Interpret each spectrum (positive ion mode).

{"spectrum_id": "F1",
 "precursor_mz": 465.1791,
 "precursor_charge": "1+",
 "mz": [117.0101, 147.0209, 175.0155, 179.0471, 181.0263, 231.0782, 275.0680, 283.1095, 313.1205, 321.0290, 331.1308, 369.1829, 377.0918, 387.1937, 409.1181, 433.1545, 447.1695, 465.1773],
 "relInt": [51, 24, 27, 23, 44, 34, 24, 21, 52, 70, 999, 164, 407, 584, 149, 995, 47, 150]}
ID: Precursor loses CH4O to 433.1545, C4H8 to 409.1181. Candidate ion formulas, none certain: C20H35O8P2+ (100% of fragment height). Top candidate: [M+H]+ of C20H34O8P2. Under C20H35O8P2+: fragments: 447.1695 C20H33O7P2+, 433.1545 C19H31O7P2+, 409.1181 C16H27O8P2+, 377.0918 C15H23O7P2+, 369.1829 C19H30O5P+, 321.0290 C11H15O7P2+, 313.1205 C15H22O5P+, 181.0263 C5H10O5P+. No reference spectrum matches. Retention 4.5 min.

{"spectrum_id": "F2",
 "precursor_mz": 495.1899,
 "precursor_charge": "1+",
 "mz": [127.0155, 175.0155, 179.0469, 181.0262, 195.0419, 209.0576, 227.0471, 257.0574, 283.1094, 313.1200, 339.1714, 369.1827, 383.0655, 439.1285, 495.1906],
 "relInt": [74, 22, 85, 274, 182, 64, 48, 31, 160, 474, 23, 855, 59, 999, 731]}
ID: Precursor loses C4H8 to 439.1285. Candidate ion formulas, none certain: C21H37O9P2+ (100% of fragment height). Top candidate: [M+H]+ of C21H36O9P2. Under C21H37O9P2+: fragments: 439.1285 C17H29O9P2+, 383.0655 C13H21O9P2+, 369.1827 C19H30O5P+, 313.1200 C15H22O5P+, 283.1094 C14H20O4P+, 227.0471 C10H12O4P+, 209.0576 C7H14O5P+, 195.0419 C6H12O5P+, 181.0262 C5H10O5P+, 179.0469 C6H12O4P+, 127.0155 C2H8O4P+. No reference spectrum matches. Retention 4.6 min.

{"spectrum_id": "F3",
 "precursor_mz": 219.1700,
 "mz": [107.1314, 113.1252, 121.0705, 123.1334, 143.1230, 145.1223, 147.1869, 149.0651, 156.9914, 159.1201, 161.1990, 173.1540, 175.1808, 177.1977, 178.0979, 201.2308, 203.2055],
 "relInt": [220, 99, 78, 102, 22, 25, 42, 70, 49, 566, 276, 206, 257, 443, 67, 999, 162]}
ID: Precursor loses CO2 to 175.1808. Fragments with one fitting formula: 173.1540 C10H21O2+. No formula scored well. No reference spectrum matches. Retention 14.0 min.

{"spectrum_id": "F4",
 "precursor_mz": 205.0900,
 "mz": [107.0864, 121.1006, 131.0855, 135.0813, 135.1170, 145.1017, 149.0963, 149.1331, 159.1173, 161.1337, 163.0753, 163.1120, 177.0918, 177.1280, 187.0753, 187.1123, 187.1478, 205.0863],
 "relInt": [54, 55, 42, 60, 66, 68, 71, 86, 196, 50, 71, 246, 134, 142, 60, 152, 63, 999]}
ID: Fragments with one fitting formula: 131.0855 C10H11+. No formula scored well. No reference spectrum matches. Retention 15.8 min.

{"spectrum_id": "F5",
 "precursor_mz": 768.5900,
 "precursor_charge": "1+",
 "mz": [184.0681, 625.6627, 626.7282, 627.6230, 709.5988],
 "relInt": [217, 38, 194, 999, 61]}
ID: Ion formula probably C44H83NO7P+. Retention 20.3 min.

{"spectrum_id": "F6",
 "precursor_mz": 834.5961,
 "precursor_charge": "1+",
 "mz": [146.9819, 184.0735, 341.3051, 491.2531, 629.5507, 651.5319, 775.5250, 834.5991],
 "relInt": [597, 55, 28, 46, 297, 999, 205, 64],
 "annotation": ["C2H5NaO4P+", "", "", "C25H41NaO6P+", "", "", "C43H77NaO8P+ loss of C3H9N", "C46H86NNaO8P+ precursor"]}
ID: Ion formula probably C46H86NNaO8P+. Likely class: Glycerophospholipids. Retention 21.8 min.

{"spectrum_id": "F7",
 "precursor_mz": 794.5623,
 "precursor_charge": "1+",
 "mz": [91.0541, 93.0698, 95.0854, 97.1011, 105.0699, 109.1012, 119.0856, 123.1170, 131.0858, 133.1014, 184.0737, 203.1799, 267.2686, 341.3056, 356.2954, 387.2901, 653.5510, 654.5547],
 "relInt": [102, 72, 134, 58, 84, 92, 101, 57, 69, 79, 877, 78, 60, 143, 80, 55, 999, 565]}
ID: Fragments with one fitting formula: 133.1014 C10H13+, 131.0858 C10H11+, 123.1170 C9H15+, 119.0856 C9H11+, 109.1012 C8H13+, 105.0699 C8H9+, 97.1011 C7H13+, 95.0854 C7H11+, 93.0698 C7H9+, 91.0541 C7H7+. No formula scored well. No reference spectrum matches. Retention 21.8 min.

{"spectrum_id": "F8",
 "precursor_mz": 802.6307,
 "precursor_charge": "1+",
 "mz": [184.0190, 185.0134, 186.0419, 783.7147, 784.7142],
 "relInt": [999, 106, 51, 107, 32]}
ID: Ion formula probably C45H89NO8P+. Much of the strong signal is not assigned to this ion. Retention 22.8 min.

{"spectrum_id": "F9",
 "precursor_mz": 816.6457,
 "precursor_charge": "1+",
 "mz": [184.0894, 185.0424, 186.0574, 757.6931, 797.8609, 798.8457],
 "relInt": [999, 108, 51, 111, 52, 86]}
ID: C46H91NO8P+; most likely C46H90NO8P as [M+H]+. No structure assigned. Likely class: Glycerophospholipids. A better scan would help confirm this. Retention 23.3 min.

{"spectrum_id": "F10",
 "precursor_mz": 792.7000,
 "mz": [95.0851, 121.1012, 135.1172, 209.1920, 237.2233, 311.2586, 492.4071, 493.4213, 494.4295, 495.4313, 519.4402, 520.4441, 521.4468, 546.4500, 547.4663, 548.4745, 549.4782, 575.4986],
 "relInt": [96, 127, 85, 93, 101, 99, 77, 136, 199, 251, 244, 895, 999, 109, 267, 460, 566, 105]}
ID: Fragments with one fitting formula: 135.1172 C10H15+, 121.1012 C9H13+, 95.0851 C7H11+. No formula scored well. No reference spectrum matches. Retention 26.2 min.

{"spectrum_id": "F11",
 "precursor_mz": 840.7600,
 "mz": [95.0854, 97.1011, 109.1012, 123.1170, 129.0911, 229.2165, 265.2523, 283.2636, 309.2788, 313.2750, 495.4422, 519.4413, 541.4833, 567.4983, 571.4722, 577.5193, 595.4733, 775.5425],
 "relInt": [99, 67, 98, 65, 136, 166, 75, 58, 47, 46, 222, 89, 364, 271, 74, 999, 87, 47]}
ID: Fragments with one fitting formula: 129.0911 C7H13O2+, 123.1170 C9H15+, 109.1012 C8H13+, 97.1011 C7H13+, 95.0854 C7H11+. No formula scored well. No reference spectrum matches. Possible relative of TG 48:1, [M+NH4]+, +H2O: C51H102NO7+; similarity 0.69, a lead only. Retention 26.5 min.

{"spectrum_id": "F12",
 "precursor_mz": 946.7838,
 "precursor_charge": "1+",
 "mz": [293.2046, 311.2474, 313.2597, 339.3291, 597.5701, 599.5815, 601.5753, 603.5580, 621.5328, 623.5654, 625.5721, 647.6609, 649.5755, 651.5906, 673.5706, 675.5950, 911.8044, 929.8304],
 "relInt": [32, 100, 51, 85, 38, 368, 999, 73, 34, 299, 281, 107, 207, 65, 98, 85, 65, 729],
 "annotation": ["", "", "", "", "", "", "C37H77O5+", "", "", "C42H73NO2+•", "C46H73+", "", "C41H77O5+", "C41H79O5+", "", "", "", ""]}
ID: Ion formula probably C61H104NO6+. Likely class: Glycerolipids. Retention 27.2 min.

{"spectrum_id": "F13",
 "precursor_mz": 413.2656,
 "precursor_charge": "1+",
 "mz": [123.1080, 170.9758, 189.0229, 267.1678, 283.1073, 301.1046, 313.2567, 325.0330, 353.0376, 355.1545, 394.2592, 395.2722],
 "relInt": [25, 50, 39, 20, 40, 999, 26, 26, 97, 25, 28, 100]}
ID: Ion formula probably C24H38NaO4+. A better scan would help confirm this. Much of the strong signal is not assigned to this ion. Retention 33.9 min.

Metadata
Organism: Homo sapiens
Acquired on: LTQ Orbitrap Velos
Preparation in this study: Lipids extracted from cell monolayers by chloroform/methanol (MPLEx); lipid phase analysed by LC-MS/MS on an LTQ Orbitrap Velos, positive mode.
This injection: treatment: Ebola virus infection; method: lipidomics LC-MS/MS positive mode, LTQ Orbitrap Velos; material: hepatocarcinoma cell line cells; time: 24 h; extract: chloroform/methanol lipid phase (MPLEx)
Title: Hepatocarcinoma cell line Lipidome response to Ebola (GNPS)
Keywords: omics, lipidomics, Ebola
